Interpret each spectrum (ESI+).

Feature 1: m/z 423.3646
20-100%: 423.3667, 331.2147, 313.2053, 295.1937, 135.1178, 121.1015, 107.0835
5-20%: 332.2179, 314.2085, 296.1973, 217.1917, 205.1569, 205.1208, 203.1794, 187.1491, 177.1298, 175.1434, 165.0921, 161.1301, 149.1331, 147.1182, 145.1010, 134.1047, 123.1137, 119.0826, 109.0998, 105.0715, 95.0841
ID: Low-mass fragments fit 149.1331 C11H17+, 145.1010 C11H13+, 121.1015 C9H13+. tR 11.6 min.

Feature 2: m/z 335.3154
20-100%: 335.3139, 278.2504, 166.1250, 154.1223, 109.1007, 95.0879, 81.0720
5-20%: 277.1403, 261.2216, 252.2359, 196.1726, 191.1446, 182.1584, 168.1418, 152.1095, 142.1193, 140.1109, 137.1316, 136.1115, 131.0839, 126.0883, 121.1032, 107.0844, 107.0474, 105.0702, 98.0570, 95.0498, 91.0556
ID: Low-mass fragments fit 136.1115 C9H14N+, 109.1007 C8H13+, 105.0702 C8H9+, 95.0498 C6H7O+. tR 12.4 min.

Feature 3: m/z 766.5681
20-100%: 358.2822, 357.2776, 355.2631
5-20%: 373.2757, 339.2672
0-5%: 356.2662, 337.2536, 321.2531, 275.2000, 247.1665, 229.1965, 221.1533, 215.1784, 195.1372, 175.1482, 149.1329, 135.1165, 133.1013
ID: Tentatively CC(CCC(=O)OC1CCC2(C)C(C1)CC(O)C1C2CCC2(C)C(C(C)CCC(=O)O)CCC12)C1CCC2C3C(=O)CC4CC(O)CCC4(C)C3CCC12C or a related isomer (C48H76O7, [M+H]+). Class: Steroids and steroid derivatives. What was isolated is the M+1 isotope of that ion. tR 14.0 min.

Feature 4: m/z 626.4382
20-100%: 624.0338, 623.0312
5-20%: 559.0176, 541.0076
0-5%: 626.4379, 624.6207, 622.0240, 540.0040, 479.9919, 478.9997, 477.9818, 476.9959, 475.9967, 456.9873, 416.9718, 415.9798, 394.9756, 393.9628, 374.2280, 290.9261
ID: Best ion formula, uncertain: C33H65NNaO6S+. This ion alone may not settle the call. Much of the strong signal is not assigned to this ion. tR 14.7 min.

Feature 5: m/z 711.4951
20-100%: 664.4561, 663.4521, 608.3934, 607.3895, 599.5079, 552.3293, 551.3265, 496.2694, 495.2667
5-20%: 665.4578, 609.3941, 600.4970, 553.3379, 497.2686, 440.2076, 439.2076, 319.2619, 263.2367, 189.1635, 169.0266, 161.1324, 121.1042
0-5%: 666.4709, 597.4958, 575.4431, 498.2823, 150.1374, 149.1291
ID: Best ion formula, uncertain: C42H72KO6+. This ion alone may not settle the call. Much of the strong signal is not assigned to this ion. tR 15.5 min.

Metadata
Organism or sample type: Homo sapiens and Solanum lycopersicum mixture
Instrument: maXis
Sample: extract: 70/30 methanol/water, SPE Oasis HLB; serum percent: 25; material: mixture of human serum (NIST SRM 1950), human fecal extracts and tomato seedling extract
Data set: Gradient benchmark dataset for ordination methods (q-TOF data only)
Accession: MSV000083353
